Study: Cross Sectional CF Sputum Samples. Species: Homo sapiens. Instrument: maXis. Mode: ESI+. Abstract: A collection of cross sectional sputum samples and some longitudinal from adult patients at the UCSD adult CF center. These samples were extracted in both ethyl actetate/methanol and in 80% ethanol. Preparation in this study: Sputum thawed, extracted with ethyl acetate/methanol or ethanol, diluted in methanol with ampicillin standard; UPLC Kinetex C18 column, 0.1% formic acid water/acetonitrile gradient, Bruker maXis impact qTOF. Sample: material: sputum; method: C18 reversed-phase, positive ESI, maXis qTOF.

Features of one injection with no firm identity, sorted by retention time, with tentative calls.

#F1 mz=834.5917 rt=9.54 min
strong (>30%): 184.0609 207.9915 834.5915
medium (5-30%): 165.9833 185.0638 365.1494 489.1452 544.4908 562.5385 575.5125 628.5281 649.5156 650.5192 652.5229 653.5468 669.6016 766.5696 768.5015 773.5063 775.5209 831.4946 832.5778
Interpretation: Neutral losses: C3H9N to 775.5209. C44H84NO13+; most likely C44H83NO13 as [M+H]+. No structure assigned. A better scan would help confirm this. (p = 0.84)

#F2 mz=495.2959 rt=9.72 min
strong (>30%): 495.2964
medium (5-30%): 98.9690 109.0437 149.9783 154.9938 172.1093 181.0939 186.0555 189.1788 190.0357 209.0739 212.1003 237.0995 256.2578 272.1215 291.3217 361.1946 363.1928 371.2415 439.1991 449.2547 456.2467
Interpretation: Neutral losses: C2H6O to 449.2547. Ion formula probably C29H45NaO3P+. This ion alone may not settle the call.

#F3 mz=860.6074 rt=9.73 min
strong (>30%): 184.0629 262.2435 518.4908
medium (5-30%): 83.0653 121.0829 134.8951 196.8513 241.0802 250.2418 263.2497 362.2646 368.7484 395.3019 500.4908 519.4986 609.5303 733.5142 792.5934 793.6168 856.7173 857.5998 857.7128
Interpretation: The ion is C46H86NO13+. A better scan would help confirm this. Much of the strong signal is not assigned to this ion.

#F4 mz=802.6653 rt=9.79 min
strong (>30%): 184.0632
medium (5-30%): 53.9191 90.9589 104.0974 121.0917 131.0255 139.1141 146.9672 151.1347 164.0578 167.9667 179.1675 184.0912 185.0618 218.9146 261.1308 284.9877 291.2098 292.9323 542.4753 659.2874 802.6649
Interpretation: Ion formula probably C46H93NO7P+. A better scan would help confirm this.

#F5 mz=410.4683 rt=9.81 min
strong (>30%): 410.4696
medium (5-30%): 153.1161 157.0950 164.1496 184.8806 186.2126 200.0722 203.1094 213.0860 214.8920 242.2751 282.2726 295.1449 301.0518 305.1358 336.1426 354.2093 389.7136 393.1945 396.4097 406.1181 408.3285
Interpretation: Ion formula probably C28H60N+. A better scan would help confirm this. Much of the strong signal is not assigned to this ion.

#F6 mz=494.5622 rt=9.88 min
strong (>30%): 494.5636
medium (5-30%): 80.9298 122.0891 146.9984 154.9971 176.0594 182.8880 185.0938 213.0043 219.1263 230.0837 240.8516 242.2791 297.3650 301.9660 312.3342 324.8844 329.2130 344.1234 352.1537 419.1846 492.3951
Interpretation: Ion formula probably C34H72N+. A better scan would help confirm this. Much of the strong signal is not assigned to this ion.

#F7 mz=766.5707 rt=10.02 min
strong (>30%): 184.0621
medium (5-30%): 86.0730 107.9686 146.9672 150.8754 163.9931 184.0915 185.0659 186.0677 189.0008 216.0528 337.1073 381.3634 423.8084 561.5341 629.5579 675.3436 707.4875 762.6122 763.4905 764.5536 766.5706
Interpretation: Ion formula probably C44H81NO7P+. A better scan would help confirm this.

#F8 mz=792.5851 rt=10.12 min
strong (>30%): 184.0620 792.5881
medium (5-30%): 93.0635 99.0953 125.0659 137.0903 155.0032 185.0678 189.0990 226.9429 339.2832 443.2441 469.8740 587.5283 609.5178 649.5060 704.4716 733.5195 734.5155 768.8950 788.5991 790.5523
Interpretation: Ion formula probably C46H83NO7P+. A better scan would help confirm this.

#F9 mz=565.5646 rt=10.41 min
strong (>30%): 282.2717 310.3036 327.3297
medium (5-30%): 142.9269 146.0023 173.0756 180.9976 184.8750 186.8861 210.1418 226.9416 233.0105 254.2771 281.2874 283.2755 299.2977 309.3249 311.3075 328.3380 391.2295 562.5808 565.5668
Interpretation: Ion formula probably C36H73N2O2+. Much of the strong signal is not assigned to this ion.

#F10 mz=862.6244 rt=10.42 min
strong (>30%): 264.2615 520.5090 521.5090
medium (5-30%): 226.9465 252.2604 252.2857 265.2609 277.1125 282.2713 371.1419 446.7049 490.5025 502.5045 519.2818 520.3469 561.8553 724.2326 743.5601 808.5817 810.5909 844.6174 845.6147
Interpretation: Neutral losses: H2O to 844.6174. The ion is C46H88NO13+.

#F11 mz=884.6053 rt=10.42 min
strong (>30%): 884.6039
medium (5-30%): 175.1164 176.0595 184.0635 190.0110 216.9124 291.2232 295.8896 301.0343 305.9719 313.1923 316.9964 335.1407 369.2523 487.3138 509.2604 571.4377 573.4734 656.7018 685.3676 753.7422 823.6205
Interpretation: The ion is C46H87NNaO13+. This ion alone may not settle the call.

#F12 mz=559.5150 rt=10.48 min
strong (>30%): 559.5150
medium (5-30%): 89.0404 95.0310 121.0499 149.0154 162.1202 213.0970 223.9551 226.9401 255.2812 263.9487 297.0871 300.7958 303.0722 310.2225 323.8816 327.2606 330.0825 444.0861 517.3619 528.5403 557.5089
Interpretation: Ion formula probably C34H68N2NaO2+. This ion alone may not settle the call.

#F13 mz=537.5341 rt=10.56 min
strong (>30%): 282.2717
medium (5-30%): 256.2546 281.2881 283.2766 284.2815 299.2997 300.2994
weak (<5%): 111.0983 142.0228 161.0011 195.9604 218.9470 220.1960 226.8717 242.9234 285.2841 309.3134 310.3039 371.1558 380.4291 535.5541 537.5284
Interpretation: Ion formula probably C34H69N2O2+. Much of the strong signal is not assigned to this ion.

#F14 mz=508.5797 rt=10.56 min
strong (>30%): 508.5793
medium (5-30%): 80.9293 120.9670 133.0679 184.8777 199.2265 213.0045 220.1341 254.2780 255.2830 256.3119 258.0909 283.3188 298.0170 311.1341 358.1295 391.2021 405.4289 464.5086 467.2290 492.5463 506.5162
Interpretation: Ion formula probably C35H74N+. A better scan would help confirm this. Much of the strong signal is not assigned to this ion.

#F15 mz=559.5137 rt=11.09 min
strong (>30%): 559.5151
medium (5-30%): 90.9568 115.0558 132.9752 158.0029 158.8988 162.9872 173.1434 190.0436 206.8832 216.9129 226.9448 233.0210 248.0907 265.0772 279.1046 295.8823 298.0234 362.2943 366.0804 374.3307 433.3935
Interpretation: Ion formula probably C34H68N2NaO2+. This ion alone may not settle the call.

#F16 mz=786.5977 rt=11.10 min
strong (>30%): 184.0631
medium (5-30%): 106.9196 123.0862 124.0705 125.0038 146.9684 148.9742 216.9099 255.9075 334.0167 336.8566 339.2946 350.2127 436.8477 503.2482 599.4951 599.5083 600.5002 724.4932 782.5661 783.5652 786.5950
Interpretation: Ion formula probably C44H85NO8P+. A better scan would help confirm this.

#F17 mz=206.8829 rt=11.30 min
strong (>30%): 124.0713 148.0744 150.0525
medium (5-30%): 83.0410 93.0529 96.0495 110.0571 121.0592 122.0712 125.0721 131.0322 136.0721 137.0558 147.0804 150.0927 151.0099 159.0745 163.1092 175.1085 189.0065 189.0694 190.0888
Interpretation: No formula scored well. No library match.

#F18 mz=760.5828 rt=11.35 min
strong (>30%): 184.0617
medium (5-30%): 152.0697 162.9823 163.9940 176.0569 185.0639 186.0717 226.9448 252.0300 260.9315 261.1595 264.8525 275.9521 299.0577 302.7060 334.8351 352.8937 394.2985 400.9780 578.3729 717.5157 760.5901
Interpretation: Ion formula probably C42H83NO8P+. A better scan would help confirm this.

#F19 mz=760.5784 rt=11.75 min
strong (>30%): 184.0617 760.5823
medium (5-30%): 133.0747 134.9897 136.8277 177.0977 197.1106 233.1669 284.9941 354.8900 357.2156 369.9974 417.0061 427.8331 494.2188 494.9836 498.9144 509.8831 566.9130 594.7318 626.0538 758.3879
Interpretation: Ion formula probably C42H83NO8P+. A better scan would help confirm this. Much of the strong signal is not assigned to this ion.

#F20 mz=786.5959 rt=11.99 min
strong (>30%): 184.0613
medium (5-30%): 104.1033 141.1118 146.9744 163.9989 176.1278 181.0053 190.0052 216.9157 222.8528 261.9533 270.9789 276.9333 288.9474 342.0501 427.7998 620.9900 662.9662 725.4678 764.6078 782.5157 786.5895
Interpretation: Ion formula probably C44H85NO8P+. A better scan would help confirm this. Much of the strong signal is not assigned to this ion.

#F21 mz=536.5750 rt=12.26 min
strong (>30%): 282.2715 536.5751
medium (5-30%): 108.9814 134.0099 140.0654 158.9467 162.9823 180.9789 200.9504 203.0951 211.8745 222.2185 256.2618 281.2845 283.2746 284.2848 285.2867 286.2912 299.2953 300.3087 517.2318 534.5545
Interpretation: Ion formula probably C36H74NO+. A better scan would help confirm this. Much of the strong signal is not assigned to this ion.

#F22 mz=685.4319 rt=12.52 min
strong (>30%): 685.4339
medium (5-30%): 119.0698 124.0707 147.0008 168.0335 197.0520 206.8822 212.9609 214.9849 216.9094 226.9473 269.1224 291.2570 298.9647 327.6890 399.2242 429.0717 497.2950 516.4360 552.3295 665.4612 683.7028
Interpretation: Ion formula probably C42H63NaO4P+. This ion alone may not settle the call.
